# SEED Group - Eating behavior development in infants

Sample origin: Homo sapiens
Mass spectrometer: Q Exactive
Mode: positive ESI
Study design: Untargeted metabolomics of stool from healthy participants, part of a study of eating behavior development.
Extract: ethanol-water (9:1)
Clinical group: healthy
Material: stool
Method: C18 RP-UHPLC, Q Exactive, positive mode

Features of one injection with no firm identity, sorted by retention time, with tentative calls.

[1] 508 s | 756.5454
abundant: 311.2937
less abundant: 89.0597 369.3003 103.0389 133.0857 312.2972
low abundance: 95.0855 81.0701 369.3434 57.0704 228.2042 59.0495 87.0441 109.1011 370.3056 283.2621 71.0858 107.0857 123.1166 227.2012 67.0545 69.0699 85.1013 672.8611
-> Peaks explained: 311.2937 C20H39O2+, 89.0597 C4H9O2+. Likely CCCCCCCCCCCCCCCCCC(=O)OCCOCCOCCOCCOCCOCCOCCOCCOCCOCC(=O)O or a close isomer (C38H74O13, [M+NH4]+).
Possible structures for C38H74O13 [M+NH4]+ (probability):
  CCCCCCCCCCCCCCCCCC(=O)OCCOCCOCCOCCOCCOCCOCCOCCOCCOCC(=O)O (0.72)
  other (0.28)

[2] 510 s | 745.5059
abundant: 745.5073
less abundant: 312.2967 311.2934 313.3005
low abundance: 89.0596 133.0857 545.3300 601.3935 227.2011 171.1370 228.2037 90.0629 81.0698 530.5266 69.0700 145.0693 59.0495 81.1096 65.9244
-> Main product ions: 311.2934 C20H39O2+, 89.0596 C4H9O2+. Best ion formula, uncertain: C38H74NaO12+.

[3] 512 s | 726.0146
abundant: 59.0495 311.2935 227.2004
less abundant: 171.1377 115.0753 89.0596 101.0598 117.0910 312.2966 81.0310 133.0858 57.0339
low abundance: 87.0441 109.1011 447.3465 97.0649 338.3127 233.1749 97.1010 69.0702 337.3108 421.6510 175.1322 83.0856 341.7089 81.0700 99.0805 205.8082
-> Low-mass fragments fit 117.0910 C6H13O2+, 115.0753 C6H11O2+, 101.0598 C5H9O2+, 89.0596 C4H9O2+, 59.0495 C3H7O+, 57.0339 C3H5O+. Commonly read as 89.0596 (polyethylene glycol unit), though other structures fit.

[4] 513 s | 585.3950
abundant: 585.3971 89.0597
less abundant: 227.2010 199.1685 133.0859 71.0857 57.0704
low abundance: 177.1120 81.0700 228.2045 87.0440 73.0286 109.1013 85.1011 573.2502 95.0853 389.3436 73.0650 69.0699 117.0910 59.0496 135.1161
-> [M+Na]+ of C30H58O9; a weak lead is CCCCCCCCCCCCCCCCCC(=O)OCCOCCOCCOCCOCCOCC(=O)O or something close to it. This scan alone may not settle the call.
Possible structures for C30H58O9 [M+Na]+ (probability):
  CCCCCCCCCCCCCCCCCC(=O)OCCOCCOCCOCCOCCOCC(=O)O (0.58)
  other (0.42)

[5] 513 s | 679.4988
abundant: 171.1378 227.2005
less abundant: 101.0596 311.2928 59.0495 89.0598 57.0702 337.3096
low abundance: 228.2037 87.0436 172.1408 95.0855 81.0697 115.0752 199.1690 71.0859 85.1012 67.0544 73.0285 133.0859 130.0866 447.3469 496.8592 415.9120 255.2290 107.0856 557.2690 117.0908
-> Main product ions: 227.2005 C14H27O2+, 171.1378 C10H19O2+. Best ion formula, uncertain: C36H71O11+.

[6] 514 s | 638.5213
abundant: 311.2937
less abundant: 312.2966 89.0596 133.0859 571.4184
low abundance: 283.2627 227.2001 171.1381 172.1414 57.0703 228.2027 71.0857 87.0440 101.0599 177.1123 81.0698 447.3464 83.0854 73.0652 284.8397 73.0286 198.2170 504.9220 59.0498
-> [M+NH4]+ of C34H68O9; a weak lead is CCCCCCCCCCCCCCCCCC(=O)OCCOCCOCCOCCOCCOCCOCCOCC or something close to it.
Possible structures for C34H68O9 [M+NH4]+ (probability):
  CCCCCCCCCCCCCCCCCC(=O)OCCOCCOCCOCCOCCOCCOCCOCC (0.64)
  CCCCCCCCC=CCCCCCCCCOCCOCCOCCOCCOCCOCCOCCOCCO (0.06)
  other (0.30)

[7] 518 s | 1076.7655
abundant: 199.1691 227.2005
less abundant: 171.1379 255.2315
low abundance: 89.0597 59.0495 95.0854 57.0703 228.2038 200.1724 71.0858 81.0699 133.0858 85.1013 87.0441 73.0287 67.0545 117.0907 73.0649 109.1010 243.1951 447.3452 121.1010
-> Low-mass fragments fit 171.1379 C10H19O2+, 89.0597 C4H9O2+, 59.0495 C3H7O+.

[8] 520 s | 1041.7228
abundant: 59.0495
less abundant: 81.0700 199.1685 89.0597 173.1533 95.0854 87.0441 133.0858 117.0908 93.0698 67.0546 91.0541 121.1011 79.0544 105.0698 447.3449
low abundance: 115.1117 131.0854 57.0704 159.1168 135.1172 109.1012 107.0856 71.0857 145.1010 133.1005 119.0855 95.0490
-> Best ion formula, uncertain: C52H106NaO18+. Another ion of the same compound would help confirm this.

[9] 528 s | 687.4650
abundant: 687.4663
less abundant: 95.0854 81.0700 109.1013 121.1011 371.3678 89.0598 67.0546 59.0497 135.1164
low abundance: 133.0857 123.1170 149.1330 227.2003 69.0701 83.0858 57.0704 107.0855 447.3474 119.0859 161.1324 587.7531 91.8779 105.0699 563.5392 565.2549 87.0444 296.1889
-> Best ion formula, uncertain: C35H68NaO11+. Another ion of the same compound would help confirm this.

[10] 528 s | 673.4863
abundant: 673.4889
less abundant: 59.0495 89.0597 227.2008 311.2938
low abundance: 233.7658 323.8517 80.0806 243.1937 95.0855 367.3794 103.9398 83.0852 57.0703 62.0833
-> Best ion formula, uncertain: C35H70NaO10+. Another ion of the same compound would help confirm this.

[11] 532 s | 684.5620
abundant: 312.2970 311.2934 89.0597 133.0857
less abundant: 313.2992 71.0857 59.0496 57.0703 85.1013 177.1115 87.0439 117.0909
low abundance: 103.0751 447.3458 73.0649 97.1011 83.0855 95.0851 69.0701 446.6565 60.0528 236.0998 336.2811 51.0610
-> Fragments: 311.2934 C20H39O2+, 71.0857 C5H11+. Ion formula C36H78NO10+; adduct and structure open. Class: Organooxygen compounds.

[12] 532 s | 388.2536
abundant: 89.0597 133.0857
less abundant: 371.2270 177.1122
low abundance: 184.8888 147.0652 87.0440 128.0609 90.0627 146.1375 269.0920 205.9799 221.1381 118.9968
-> Precursor loses NH3 to 371.2270. Fragment formulas: 371.2270 C16H35O9+, 89.0597 C4H9O2+. [M+NH4]+ of C16H34O9, probably Octaethylene glycol, OCCOCCOCCOCCOCCOCCOCCOCCO. Class: Organooxygen compounds.
Possible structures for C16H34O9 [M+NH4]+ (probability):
  Octaethylene glycol, OCCOCCOCCOCCOCCOCCOCCOCCO (0.90)
  other (0.10)

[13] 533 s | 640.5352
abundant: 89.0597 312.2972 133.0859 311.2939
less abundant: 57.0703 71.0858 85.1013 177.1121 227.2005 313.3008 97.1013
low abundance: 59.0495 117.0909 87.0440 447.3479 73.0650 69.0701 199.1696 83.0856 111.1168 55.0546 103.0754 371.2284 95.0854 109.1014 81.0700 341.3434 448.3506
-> Fragment formulas: 311.2939 C20H39O2+, 227.2005 C14H27O2+, 97.1013 C7H13+, 85.1013 C6H13+, 71.0858 C5H11+, 57.0703 C4H9+. [M+NH4]+ of C34H70O9; a weak lead is CCCCCCCCCCCCCCCCCCOCCOCCOCCOCCOCCOCCOCCOCCO or something close to it.
Possible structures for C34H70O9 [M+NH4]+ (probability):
  CCCCCCCCCCCCCCCCCCOCCOCCOCCOCCOCCOCCOCCOCCO (0.53)
  other (0.47)

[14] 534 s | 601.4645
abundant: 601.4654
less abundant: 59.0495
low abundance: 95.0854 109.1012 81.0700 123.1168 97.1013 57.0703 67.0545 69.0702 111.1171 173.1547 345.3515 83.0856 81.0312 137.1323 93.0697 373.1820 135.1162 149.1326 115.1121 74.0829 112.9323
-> Likely formula C32H66O8 ([M+Na]+, ion C32H66NaO8+). Another ion of the same compound would help confirm this.

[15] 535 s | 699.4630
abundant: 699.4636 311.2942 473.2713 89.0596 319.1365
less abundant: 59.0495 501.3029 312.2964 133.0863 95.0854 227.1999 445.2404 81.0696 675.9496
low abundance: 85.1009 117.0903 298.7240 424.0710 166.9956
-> Low-mass fragments fit 95.0854 C7H11+, 89.0596 C4H9O2+, 85.1009 C6H13+, 81.0696 C6H9+, 59.0495 C3H7O+. Commonly read as 89.0596 (polyethylene glycol unit), though other structures fit. Candidate ion formulas, none certain: C33H67N2O13+ (score 0.10, explains 79%).
